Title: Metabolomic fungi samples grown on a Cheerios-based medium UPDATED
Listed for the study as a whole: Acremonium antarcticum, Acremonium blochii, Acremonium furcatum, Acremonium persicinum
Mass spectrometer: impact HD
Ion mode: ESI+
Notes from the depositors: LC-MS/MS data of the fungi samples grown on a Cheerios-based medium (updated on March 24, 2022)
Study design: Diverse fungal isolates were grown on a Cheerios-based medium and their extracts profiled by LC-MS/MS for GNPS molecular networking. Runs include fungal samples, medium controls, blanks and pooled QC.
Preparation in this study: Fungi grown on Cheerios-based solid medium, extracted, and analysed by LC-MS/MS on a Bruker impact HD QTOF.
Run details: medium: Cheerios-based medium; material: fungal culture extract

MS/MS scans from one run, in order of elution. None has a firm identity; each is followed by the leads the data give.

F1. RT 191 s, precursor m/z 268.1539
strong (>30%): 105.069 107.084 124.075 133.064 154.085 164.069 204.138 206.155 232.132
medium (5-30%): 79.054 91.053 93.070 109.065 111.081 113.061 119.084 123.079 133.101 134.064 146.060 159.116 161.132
Likely formula C14H21NO4 ([M+H]+, ion C14H22NO4+). Estimated probability 0.84.
Possible structures for C14H21NO4 [M+H]+ (probability): Fuzanin F, CC1=CC(O)CN2C(=O)OC(C=CCCC(C)O)C12, p=24% | none of these, p=76%
Peaks: 79.054 = C6H7+ | 91.053 = C7H7+ | 93.070 = C7H9+ | 105.069 = C8H9+ | 109.065 = C7H9O+ | 119.084 = C9H11+ | 124.075 = C7H10NO+ | 133.064 = C9H9O+ | 133.101 = C10H13+ | 146.060 = C9H8NO+ | 154.085 = C8H12NO2+ | 159.116 = C12H15+ | 161.132 = C12H17+ | 164.069 = C9H10NO2+ | 204.138 = C13H18NO+ | 232.132 = C14H18NO2+

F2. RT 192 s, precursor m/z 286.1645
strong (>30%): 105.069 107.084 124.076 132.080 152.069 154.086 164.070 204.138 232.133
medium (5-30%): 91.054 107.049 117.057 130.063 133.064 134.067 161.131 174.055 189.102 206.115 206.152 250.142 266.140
Ion formula probably C14H24NO5+. Estimated probability 0.81.
Peaks: 91.054 = C7H7+ | 105.069 = C8H9+ | 107.049 = C7H7O+ | 107.084 = C8H11+ | 117.057 = C8H7N+• | 124.076 = C7H10NO+ | 132.080 = C9H10N+ | 133.064 = C9H9O+ | 152.069 = C8H10NO2+ | 154.086 = C8H12NO2+ | 161.131 = C12H17+ | 204.138 = C13H18NO+ | 206.152 = C13H20NO+ | 232.133 = C14H18NO2+ | 250.142 = C14H20NO3+

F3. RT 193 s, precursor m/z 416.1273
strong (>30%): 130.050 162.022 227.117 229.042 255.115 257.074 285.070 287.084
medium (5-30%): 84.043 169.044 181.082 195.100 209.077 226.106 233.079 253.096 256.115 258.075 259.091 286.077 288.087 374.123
Mass differences fit C5H7NO3 to 287.084. By mass alone: 130.050 C5H8NO3+.

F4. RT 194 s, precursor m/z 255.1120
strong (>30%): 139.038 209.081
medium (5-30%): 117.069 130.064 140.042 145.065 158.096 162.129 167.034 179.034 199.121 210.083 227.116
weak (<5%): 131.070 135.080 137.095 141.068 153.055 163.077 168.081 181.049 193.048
Ion formula probably C15H15N2O2+. This ion alone may not settle the call. Some main peaks are unassigned, so the spectrum may be mixed.

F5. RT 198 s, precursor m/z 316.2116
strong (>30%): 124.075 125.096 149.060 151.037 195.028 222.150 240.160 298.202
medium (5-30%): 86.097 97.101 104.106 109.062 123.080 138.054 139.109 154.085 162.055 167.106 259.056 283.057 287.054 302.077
Ion formula probably C16H30NO5+.

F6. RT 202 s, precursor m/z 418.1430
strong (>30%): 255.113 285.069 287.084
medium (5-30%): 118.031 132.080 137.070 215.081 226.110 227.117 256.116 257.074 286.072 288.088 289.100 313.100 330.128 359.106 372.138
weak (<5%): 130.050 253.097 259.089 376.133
Likely formula C20H23N3O5S ([M+H]+, ion C20H24N3O5S+). Likely class: Carboxylic acids and derivatives. Estimated probability 0.84.
Peaks: 118.031 = C4H8NOS+ | 130.050 = C5H8NO3+ | 132.080 = C9H10N+ | 137.070 = C7H9N2O+ | 215.081 = C12H11N2O2+ | 227.117 = C14H15N2O+ | 257.074 = C14H13N2OS+ | 259.089 = C14H15N2OS+ | 285.069 = C15H13N2O2S+ | 287.084 = C15H15N2O2S+ | 289.100 = C15H17N2O2S+ | 313.100 = C17H17N2O2S+ | 330.128 = C19H22O3S+• | 359.106 = C18H19N2O4S+

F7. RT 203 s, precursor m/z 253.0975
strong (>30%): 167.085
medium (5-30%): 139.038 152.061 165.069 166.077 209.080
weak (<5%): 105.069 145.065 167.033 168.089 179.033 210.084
Ion formula probably C15H13N2O2+. Likely class: Benzene and substituted derivatives. Estimated probability 0.77.
Peaks: 152.061 = C12H8+• | 165.069 = C13H9+ | 166.077 = C13H10+• | 167.085 = C13H11+

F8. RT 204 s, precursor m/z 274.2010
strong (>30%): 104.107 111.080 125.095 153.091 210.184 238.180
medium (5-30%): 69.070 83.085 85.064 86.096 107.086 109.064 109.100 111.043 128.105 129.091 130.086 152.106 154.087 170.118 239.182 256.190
Likely formula C14H27NO4 ([M+H]+, ion C14H28NO4+). Estimated probability 0.92.
Peaks: 69.070 = C5H9+ | 83.085 = C6H11+ | 85.064 = C5H9O+ | 86.096 = C5H12N+ | 104.107 = C5H14NO+ | 107.086 = C8H11+ | 109.064 = C7H9O+ | 109.100 = C8H13+ | 111.043 = C6H7O2+ | 111.080 = C7H11O+ | 125.095 = C8H13O+ | 129.091 = C7H13O2+ | 130.086 = C6H12NO2+ | 210.184 = C13H24NO+ | 256.190 = C14H26NO3+

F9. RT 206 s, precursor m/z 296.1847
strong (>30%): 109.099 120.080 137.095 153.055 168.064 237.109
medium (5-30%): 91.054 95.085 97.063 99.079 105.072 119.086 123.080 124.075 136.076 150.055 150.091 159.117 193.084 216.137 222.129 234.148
Ion formula probably C16H26NO4+. Estimated probability 0.57.
Peaks: 91.054 = C7H7+ | 95.085 = C7H11+ | 99.079 = C6H11O+ | 119.086 = C9H11+ | 120.080 = C8H10N+ | 124.075 = C7H10NO+ | 136.076 = C8H10NO+ | 137.095 = C9H13O+ | 150.055 = C8H8NO2+ | 150.091 = C9H12NO+ | 159.117 = C12H15+ | 168.064 = C8H10NO3+ | 193.084 = C11H13O3+ | 216.137 = C14H18NO+ | 234.148 = C14H20NO2+

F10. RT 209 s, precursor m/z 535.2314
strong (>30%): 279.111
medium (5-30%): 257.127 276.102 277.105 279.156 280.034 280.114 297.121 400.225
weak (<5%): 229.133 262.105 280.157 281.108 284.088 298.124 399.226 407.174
Ion formula probably C30H32N4NaO4+. This ion alone may not settle the call. Estimated probability 0.56.
Peaks: 229.133 = C14H17N2O+ | 257.127 = C15H17N2O2+ | 276.102 = C18H14NO2+ | 279.111 = C17H15N2O2+ | 297.121 = C17H17N2O3+

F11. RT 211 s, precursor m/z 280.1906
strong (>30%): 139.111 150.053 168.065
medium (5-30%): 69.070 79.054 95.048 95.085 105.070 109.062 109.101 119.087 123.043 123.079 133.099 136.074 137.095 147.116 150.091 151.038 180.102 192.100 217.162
Likely formula C16H25NO3 ([M+H]+, ion C16H26NO3+). Estimated probability 0.74.
Possible structures for C16H25NO3 [M+H]+ (probability): CCCCCCCCN1C(=O)C2C3CCC(O3)C2C1=O, p=33% | none of these, p=67%
Peaks: 69.070 = C5H9+ | 79.054 = C6H7+ | 95.048 = C6H7O+ | 95.085 = C7H11+ | 105.070 = C8H9+ | 109.101 = C8H13+ | 137.095 = C9H13O+ | 139.111 = C9H15O+ | 147.116 = C11H15+ | 150.091 = C9H12NO+ | 151.038 = C8H7O3+ | 168.065 = C8H10NO3+ | 180.102 = C10H14NO2+ | 192.100 = C11H14NO2+

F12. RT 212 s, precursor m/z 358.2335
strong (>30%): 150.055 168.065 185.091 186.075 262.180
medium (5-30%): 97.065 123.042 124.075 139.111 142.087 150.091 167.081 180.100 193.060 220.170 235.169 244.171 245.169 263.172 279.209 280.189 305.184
Ion formula probably C17H32N3O5+. Estimated probability 0.57.
Peaks: 97.065 = C6H9O+ | 124.075 = C7H10NO+ | 139.111 = C9H15O+ | 150.055 = C8H8NO2+ | 150.091 = C9H12NO+ | 167.081 = C8H11N2O2+ | 168.065 = C8H10NO3+ | 180.100 = C10H14NO2+ | 185.091 = C8H13N2O3+ | 186.075 = C8H12NO4+ | 193.060 = C9H9N2O3+ | 235.169 = C15H23O2+ | 280.189 = C16H26NO3+ | 305.184 = C17H25N2O3+

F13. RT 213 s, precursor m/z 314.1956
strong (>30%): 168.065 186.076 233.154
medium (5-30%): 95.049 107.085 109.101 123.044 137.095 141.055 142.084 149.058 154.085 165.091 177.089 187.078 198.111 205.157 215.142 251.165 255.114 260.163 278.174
Likely formula C16H27NO5 ([M+H]+, ion C16H28NO5+). Estimated probability 0.88.
Peaks: 95.049 = C6H7O+ | 107.085 = C8H11+ | 109.101 = C8H13+ | 137.095 = C9H13O+ | 141.055 = C7H9O3+ | 149.058 = C9H9O2+ | 154.085 = C8H12NO2+ | 165.091 = C10H13O2+ | 168.065 = C8H10NO3+ | 186.076 = C8H12NO4+ | 198.111 = C10H16NO3+ | 205.157 = C14H21O+ | 215.142 = C15H19O+ | 260.163 = C16H22NO2+ | 278.174 = C16H24NO3+

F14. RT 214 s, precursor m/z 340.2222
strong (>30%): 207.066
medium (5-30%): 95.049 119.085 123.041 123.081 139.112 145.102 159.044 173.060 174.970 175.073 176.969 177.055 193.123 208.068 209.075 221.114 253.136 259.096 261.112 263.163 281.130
By mass alone: 119.085 C9H11+, 95.049 C6H7O+.

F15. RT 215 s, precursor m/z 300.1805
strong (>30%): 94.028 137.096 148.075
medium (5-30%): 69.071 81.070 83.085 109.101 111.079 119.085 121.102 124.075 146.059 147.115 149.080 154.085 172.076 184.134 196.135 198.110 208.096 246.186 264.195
Ion formula probably C15H26NO5+. Estimated probability 0.82.
Peaks: 81.070 = C6H9+ | 83.085 = C6H11+ | 109.101 = C8H13+ | 111.079 = C7H11O+ | 119.085 = C9H11+ | 137.096 = C9H13O+ | 147.115 = C11H15+ | 154.085 = C8H12NO2+

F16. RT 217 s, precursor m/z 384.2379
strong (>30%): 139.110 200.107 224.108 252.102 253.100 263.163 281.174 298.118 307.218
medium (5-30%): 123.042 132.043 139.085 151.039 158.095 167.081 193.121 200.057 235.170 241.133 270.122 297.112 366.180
Ion formula probably C20H34NO6+.

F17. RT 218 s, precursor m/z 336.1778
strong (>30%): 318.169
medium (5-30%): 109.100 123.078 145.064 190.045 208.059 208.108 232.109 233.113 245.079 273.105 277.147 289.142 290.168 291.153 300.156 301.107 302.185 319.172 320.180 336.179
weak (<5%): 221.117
Ion formula probably C16H27NNaO5+.

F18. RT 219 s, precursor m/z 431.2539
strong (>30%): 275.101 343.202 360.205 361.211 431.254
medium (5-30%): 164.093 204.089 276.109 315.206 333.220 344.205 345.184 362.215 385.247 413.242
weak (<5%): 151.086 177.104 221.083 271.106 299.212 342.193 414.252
Ion formula probably C24H35N2O5+.

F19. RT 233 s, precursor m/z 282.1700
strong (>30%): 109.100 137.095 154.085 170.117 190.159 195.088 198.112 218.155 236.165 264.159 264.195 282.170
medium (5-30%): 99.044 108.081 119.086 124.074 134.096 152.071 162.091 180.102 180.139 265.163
Likely formula C15H23NO4 ([M+H]+, ion C15H24NO4+). Estimated probability 0.75.
Peaks: 99.044 = C5H7O2+ | 108.081 = C7H10N+ | 109.100 = C8H13+ | 134.096 = C9H12N+ | 137.095 = C9H13O+ | 154.085 = C8H12NO2+ | 162.091 = C10H12NO+ | 170.117 = C9H16NO2+ | 195.088 = C10H13NO3+• | 198.112 = C10H16NO3+ | 264.159 = C15H22NO3+ | 282.170 = C15H24NO4+ (precursor)

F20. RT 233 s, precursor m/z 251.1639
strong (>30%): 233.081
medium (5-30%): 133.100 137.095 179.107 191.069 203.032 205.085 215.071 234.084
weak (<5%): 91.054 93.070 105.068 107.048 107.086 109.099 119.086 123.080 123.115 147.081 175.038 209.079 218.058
Ion formula probably C15H23O3+. Some main peaks are unassigned, so the spectrum may be mixed.

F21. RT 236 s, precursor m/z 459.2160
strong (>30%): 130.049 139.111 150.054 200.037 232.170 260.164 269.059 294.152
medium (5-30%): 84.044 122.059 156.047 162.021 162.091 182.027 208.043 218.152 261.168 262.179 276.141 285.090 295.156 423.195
By mass alone: 139.111 C9H15O+, 130.049 C5H8NO3+, 84.044 C4H6NO+.

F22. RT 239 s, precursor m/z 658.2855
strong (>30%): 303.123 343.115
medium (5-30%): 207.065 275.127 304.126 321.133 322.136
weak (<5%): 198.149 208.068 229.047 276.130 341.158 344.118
[2M+NH4]+ of C17H20O6; probably mycophenolic acid, COc1c(C)c2c(c(O)c1CC=C(C)CCC(=O)O)C(=O)OC2 or a near isomer. This ion alone may not settle the call. Estimated probability 0.81.
Peaks: 207.065 = C11H11O4+ | 275.127 = C16H19O4+ | 303.123 = C20H17NO2+• | 321.133 = C20H19NO3+• | 343.115 = C19H19O6+
